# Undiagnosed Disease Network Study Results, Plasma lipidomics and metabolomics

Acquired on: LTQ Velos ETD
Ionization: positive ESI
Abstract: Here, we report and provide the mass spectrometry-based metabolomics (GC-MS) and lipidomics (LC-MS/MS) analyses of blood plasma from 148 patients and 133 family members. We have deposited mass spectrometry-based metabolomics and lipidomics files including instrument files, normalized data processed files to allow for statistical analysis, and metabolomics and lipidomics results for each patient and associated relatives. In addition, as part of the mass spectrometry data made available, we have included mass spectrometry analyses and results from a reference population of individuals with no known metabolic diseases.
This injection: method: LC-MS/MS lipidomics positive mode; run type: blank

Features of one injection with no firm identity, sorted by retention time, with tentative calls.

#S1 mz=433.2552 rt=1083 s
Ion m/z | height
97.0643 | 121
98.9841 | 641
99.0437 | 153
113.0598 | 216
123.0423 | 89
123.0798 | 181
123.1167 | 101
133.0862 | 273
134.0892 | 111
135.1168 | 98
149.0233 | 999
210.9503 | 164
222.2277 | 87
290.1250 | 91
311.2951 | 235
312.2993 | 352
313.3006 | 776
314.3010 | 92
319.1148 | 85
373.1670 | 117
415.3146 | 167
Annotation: By mass alone: 135.1168 C10H15+, 133.0862 C6H13O3+, 123.1167 C9H15+, 113.0598 C6H9O2+, 99.0437 C5H7O2+, 97.0643 C6H9O+.

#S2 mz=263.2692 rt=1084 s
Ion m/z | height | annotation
104.9921 | 41 | 
132.1383 | 999 | C7H18NO+
245.1535 | 21 | 
Annotation: Best ion formula, uncertain: C14H35N2O2+.

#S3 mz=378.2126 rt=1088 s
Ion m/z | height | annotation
97.0644 | 762 | C6H9O+
99.0438 | 999 | C5H7O2+
101.0597 | 332 | C5H9O2+
106.8796 | 170 | 
107.0851 | 158 | C8H11+
111.0798 | 237 | C7H11O+
113.0597 | 455 | C6H9O2+
115.0749 | 482 | C6H11O2+
123.0802 | 424 | C8H11O+
131.0706 | 247 | C6H11O3+
141.0912 | 375 | C8H13O2+
142.0989 | 189 | 
156.9151 | 177 | 
157.0839 | 192 | 
165.9098 | 197 | 
283.8764 | 177 | 
360.2004 | 183 | 
360.3051 | 217 | 
Annotation: Best ion formula, uncertain: C17H32NO8+. The call may need more than this one scan.

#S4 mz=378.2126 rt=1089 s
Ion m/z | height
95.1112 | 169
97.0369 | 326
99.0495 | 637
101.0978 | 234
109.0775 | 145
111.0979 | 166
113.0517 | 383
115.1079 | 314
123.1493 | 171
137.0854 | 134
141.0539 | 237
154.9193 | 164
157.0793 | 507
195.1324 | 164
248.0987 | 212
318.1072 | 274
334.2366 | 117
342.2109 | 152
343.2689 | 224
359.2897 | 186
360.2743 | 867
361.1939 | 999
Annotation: Not annotated.

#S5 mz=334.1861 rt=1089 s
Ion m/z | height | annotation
93.9094 | 74 | 
97.0646 | 328 | C6H9O+
99.0440 | 326 | C5H7O2+
101.0594 | 292 | C5H9O2+
109.0646 | 119 | C7H9O+
111.0799 | 160 | C7H11O+
112.1540 | 79 | 
113.0596 | 230 | C6H9O2+
115.0750 | 225 | C6H11O2+
119.0859 | 121 | C9H11+
123.0805 | 102 | C8H11O+
129.0884 | 75 | 
131.0701 | 165 | C6H11O3+
135.1498 | 85 | 
137.0967 | 104 | C9H13O+
169.0863 | 210 | C9H13O3+
201.1134 | 122 | 
215.1280 | 999 | C11H19O4+
220.0069 | 80 | 
233.9592 | 79 | 
241.2717 | 403 | 
Annotation: Best ion formula, uncertain: C15H28NO7+. The call may need more than this one scan.

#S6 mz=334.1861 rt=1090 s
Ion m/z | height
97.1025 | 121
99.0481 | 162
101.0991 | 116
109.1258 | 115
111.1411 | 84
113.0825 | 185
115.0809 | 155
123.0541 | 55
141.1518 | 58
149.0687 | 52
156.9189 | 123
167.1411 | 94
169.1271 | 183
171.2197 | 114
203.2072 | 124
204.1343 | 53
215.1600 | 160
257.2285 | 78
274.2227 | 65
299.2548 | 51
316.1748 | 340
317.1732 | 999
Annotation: Neutral losses: H2O to 316.1748. By mass alone: 113.0825 C4H9N4+.

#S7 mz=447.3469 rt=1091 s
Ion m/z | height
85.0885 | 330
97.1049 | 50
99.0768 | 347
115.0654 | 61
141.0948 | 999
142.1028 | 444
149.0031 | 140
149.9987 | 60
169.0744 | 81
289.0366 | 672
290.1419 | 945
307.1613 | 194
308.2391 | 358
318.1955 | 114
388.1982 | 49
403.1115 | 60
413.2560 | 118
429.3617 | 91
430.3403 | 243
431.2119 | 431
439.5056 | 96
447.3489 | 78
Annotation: Best ion formula, uncertain: C28H47O4+. A better scan would help confirm this. Some main peaks are unassigned, so the spectrum may be mixed.

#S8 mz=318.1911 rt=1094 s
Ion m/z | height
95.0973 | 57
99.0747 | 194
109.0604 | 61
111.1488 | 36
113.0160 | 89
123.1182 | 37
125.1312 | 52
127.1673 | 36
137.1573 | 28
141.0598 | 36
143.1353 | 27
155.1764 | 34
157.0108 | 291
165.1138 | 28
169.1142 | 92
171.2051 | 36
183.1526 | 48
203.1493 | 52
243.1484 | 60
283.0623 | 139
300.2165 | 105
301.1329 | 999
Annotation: Ion formula C15H28NO6+; adduct and structure open. A better scan would help confirm this. Some main peaks are unassigned, so the spectrum may be mixed.
